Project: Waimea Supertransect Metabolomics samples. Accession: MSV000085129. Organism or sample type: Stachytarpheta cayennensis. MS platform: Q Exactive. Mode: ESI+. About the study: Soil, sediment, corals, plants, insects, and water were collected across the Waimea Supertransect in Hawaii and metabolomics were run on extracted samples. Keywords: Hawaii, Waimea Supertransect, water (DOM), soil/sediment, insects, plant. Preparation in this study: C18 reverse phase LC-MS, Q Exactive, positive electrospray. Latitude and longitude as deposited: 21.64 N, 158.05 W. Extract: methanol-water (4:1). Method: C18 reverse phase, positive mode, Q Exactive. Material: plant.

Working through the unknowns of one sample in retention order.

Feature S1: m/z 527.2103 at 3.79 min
1. 527.210;999 C23H36NaO12+ precursor
2. 483.220;428 C22H36NaO10+
3. 279.156;105
4. 441.210;100 C20H34NaO9+
5. 201.164;42 C15H21+
6. 85.029;42 C4H5O2+
7. 159.117;36 C12H15+
8. 348.093;27
9. 219.174;24 C15H23O+
10. 423.198;19
Which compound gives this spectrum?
Ion C23H36NaO12+, likely [M+Na]+ of C23H36O12; structure open. Another ion of the same compound would help confirm this.

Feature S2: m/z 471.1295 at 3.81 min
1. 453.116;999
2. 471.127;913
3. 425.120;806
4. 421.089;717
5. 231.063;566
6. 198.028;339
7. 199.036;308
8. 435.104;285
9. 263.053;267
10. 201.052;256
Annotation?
Likely metal adduct ion.

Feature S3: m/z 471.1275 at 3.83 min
1. 231.063;999 C11H12NaO4+
2. 471.128;999 C22H24NaO10+ precursor
3. 453.115;799 C22H22NaO9+
4. 199.036;598 C10H8NaO3+
5. 425.120;492
6. 421.089;467
7. 435.104;270
8. 198.028;236 C10H7NaO3+•
9. 245.041;196
10. 201.052;182 C10H10NaO3+
Which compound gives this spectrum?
Ion formula probably C22H24NaO10+.

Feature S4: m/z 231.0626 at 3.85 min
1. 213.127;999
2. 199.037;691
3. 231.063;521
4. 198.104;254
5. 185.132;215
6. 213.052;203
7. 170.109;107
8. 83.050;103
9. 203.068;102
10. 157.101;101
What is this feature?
Ion formula probably C11H12NaO4+. This scan alone may not settle the call.

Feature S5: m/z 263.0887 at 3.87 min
1. 231.063;999 C11H12NaO4+
2. 199.037;541
3. 213.052;119
4. 263.089;110 C12H16NaO5+ precursor
5. 203.068;101 C10H12NaO3+
6. 245.079;57 C12H14NaO4+
Best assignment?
Ion C12H16NaO5+, likely [M+Na]+ of C12H16O5; structure open. This scan alone may not settle the call.

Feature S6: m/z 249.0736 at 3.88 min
1. 231.063;999 C11H12NaO4+
2. 199.036;644
3. 249.073;288 C11H14NaO5+ precursor
4. 203.068;124 C10H12NaO3+
5. 213.052;111
6. 81.071;50 C6H9+
7. 203.180;50
8. 201.128;47
9. 231.138;46
10. 217.048;40 C10H10NaO4+
What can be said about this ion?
[M+Na]+ of C11H14O5; best candidate, uncertain: Genipin, COC(=O)C1=COC(O)C2C(CO)=CCC12.
Possible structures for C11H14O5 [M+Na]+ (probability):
Genipin, COC(=O)C1=COC(O)C2C(CO)=CCC12 57%
COC(=O)C1=C2CCC(C)=C2C(O)OC1O 7%
none of these 36%

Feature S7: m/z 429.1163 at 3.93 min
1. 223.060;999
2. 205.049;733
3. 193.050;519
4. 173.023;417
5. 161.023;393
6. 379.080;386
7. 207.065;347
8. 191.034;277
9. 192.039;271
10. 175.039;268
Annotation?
Likely metal adduct ion.

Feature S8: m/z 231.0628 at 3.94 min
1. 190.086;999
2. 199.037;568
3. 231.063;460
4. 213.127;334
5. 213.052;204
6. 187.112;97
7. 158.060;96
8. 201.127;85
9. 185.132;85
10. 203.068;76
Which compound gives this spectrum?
Ion formula probably C11H12NaO4+. This scan alone may not settle the call.
